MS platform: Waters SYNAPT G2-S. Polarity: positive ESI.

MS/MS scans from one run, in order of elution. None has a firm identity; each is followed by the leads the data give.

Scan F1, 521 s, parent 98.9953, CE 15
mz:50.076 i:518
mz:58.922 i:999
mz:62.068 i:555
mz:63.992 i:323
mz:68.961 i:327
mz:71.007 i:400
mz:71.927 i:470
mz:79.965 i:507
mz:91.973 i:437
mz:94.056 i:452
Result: No annotation. The spectrum may be mixed.

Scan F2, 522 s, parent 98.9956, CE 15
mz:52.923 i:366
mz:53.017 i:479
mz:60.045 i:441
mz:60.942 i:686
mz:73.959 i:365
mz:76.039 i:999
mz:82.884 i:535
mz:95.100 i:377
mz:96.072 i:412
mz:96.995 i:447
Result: No confident match or formula. The spectrum may be mixed.

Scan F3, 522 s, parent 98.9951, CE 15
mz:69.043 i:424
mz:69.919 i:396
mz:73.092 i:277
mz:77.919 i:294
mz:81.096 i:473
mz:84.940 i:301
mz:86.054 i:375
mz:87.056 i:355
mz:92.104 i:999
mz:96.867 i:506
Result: Unassigned. The spectrum may be mixed.

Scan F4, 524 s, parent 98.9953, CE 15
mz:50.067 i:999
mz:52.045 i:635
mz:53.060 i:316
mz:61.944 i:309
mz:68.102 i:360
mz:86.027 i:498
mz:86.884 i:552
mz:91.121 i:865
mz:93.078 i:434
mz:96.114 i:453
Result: Unknown. The spectrum may be mixed.

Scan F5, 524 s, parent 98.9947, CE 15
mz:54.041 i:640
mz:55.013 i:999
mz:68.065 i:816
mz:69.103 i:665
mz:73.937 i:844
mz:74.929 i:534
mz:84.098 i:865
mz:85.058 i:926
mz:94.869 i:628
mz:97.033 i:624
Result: Not annotated. The spectrum may be mixed.

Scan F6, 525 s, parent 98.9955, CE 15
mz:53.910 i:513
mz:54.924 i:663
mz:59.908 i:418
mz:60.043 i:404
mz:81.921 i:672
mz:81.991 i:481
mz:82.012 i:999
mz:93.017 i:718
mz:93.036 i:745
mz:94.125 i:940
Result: No confident match or formula. The spectrum may be mixed.

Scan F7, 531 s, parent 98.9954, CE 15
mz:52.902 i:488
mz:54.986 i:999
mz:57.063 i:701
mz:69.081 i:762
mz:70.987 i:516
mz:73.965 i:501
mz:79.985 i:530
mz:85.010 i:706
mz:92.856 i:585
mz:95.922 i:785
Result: Not annotated. The spectrum may be mixed.

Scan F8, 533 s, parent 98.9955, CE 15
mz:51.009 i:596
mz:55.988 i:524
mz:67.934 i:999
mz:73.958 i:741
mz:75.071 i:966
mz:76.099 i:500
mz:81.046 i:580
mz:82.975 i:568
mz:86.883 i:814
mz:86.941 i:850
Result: Unassigned. The spectrum may be mixed.

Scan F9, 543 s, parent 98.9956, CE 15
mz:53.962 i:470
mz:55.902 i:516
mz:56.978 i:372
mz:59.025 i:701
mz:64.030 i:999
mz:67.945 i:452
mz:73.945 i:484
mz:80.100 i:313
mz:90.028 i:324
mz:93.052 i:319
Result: Unassigned. The spectrum may be mixed.

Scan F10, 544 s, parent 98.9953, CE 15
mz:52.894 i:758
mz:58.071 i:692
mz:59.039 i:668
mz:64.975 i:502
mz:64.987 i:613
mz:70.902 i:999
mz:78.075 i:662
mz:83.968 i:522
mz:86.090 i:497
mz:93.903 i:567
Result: No annotation. The spectrum may be mixed.

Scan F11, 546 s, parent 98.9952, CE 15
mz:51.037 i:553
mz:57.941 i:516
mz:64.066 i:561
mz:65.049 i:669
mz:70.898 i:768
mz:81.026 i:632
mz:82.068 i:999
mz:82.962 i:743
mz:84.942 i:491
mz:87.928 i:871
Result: Unassigned. The spectrum may be mixed.

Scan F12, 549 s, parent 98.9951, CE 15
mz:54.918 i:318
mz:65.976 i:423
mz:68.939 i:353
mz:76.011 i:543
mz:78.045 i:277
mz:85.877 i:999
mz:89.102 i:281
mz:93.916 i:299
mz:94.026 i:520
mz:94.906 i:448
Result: Not annotated. The spectrum may be mixed.

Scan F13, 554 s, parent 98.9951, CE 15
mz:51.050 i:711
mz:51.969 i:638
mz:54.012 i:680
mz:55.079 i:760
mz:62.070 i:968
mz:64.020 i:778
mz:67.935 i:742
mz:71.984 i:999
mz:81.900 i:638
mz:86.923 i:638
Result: Neutral losses: HCN to 71.984. The spectrum may be mixed.

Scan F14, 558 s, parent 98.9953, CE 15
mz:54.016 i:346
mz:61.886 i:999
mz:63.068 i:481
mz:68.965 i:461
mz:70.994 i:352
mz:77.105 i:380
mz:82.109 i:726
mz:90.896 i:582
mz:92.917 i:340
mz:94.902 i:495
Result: No annotation.

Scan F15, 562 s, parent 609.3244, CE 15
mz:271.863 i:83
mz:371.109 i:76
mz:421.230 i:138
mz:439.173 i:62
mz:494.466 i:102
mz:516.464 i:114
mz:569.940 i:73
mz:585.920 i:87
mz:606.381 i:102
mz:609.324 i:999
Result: Unassigned.

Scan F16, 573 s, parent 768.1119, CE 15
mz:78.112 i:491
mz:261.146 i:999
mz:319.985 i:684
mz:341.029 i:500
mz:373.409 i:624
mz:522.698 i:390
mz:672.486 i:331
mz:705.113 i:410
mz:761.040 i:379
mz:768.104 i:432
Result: Ion formula probably C21H37N7O16P3S+. A better scan would help confirm this. Much of the strong signal is not assigned to this ion.

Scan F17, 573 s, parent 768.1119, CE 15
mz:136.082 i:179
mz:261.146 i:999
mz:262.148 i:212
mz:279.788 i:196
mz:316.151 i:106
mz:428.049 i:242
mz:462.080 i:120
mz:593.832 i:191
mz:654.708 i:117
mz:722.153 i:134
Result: [M+H]+ of C21H36N7O16P3S; best candidate, uncertain: Coenzyme a, CC(C)(COP(=O)(O)OP(=O)(O)OCC1OC(n2cnc3c(N)ncnc32)C(O)C1OP(=O)(O)O)C(O)C(=O)NCCC(=O)NCCS. A better scan would help confirm this. Estimated probability 0.60.
Chance of each structure for C21H36N7O16P3S [M+H]+: Coenzyme a, CC(C)(COP(=O)(O)OP(=O)(O)OCC1OC(n2cnc3c(N)ncnc32)C(O)C1OP(=O)(O)O)C(O)C(=O)NCCC(=O)NCCS, p=0.60 | CC(C)(COP(=O)(O)OP(=O)(O)OCC1OC(n2cnc3c(N)ncnc32)C(OP(=O)(O)O)C1O)C(O)C(=O)NCCC(=O)NCCS, p=0.08 | CC(C)(COP(=O)(OCC1OC(n2cnc3c(N)ncnc32)C(O)C1OP(=O)(O)O)OP(=O)(O)O)C(O)C(=O)NCCC(=O)NCCS, p=0.06 | CC(C)(CC(O)C(=O)NCCC(=O)NCCS)OP(=O)(O)OP(=O)(O)OCC1OC(n2cnc3c(N)ncnc32)C(O)C1OP(=O)(O)O, p=0.03 | other, p=0.23

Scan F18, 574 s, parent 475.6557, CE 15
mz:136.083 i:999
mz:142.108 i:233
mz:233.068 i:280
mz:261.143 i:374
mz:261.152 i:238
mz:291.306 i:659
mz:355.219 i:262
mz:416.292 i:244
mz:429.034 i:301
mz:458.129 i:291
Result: Likely multiply charged ion. This ion alone may not settle the call. Estimated probability 0.90.

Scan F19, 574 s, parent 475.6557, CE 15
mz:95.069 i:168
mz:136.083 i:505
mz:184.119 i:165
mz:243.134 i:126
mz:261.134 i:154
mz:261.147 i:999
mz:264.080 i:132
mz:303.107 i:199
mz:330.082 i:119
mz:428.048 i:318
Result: Likely multiply charged ion. This ion alone may not settle the call. Estimated probability 0.90.

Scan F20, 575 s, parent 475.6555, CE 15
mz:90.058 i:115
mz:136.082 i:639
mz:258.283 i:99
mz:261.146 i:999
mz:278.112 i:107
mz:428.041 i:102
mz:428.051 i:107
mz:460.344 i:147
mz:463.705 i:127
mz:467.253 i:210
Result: Likely multiply charged ion. This ion alone may not settle the call. Estimated probability 0.90.

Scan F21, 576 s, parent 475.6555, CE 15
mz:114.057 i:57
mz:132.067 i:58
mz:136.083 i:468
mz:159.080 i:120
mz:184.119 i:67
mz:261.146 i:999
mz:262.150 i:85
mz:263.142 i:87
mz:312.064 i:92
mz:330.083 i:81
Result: Likely multiply charged ion. This ion alone may not settle the call. Estimated probability 0.90.

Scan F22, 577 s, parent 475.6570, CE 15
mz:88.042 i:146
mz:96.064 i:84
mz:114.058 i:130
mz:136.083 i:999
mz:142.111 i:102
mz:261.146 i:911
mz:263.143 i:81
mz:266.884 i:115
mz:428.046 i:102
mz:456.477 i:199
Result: Likely multiply charged ion. This ion alone may not settle the call. Estimated probability 0.90.

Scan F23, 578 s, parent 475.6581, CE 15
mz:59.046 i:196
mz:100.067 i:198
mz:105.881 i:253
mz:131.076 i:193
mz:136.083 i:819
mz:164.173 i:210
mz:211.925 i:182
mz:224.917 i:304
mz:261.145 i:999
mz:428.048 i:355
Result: Likely multiply charged ion. This ion alone may not settle the call. Estimated probability 0.90.

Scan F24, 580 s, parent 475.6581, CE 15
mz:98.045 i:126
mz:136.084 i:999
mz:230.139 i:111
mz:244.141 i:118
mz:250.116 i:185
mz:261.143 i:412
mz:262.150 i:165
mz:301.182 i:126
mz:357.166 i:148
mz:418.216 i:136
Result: Likely multiply charged ion. This ion alone may not settle the call. Estimated probability 0.90.

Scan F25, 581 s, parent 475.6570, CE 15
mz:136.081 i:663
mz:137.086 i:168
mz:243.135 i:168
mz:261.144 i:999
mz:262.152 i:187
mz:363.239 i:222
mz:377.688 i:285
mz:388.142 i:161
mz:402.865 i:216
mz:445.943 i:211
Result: Likely multiply charged ion. This ion alone may not settle the call. Estimated probability 0.90.

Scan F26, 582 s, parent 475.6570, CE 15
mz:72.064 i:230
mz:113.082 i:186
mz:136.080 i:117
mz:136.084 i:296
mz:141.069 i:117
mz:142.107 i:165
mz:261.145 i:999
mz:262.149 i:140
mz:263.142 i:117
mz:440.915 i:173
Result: Likely multiply charged ion. This ion alone may not settle the call. Estimated probability 0.90.

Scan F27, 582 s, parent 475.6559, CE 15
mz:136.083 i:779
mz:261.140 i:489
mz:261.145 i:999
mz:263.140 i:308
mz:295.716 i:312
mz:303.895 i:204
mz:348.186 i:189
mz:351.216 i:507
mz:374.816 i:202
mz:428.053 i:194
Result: Likely multiply charged ion. This ion alone may not settle the call. Estimated probability 0.90.

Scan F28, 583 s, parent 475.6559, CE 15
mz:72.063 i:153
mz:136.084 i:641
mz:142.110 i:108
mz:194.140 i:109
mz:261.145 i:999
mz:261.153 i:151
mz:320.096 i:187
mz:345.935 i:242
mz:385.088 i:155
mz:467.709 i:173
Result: Likely multiply charged ion. This ion alone may not settle the call. Estimated probability 0.90.

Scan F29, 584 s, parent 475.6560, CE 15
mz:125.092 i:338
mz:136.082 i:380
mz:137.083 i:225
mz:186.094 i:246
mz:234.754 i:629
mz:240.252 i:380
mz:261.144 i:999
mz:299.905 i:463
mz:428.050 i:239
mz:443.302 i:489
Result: Likely multiply charged ion. This ion alone may not settle the call. Estimated probability 0.90.

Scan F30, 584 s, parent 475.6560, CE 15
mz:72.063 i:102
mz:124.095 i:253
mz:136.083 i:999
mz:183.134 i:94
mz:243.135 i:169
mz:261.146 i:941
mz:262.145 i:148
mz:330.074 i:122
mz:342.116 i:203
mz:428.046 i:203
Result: Likely multiply charged ion. This ion alone may not settle the call. Estimated probability 0.90.

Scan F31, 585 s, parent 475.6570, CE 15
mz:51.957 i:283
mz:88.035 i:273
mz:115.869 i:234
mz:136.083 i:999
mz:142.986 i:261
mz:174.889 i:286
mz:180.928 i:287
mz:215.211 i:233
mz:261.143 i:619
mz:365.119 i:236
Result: Likely multiply charged ion. This ion alone may not settle the call. Estimated probability 0.90.

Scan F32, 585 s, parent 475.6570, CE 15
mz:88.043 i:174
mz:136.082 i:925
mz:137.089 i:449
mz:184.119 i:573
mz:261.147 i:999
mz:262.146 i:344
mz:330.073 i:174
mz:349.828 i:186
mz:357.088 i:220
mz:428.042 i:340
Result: Likely multiply charged ion. This ion alone may not settle the call. Estimated probability 0.90.

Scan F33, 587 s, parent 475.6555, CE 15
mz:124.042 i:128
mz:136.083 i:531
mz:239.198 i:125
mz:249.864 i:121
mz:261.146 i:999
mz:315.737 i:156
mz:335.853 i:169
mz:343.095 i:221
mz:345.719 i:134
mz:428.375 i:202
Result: Likely multiply charged ion. This ion alone may not settle the call. Estimated probability 0.90.

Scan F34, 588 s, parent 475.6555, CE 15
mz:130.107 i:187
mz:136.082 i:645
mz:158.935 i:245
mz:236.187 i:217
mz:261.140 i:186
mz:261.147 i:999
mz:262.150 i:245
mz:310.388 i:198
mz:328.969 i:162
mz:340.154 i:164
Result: Likely multiply charged ion. This ion alone may not settle the call. Estimated probability 0.90.
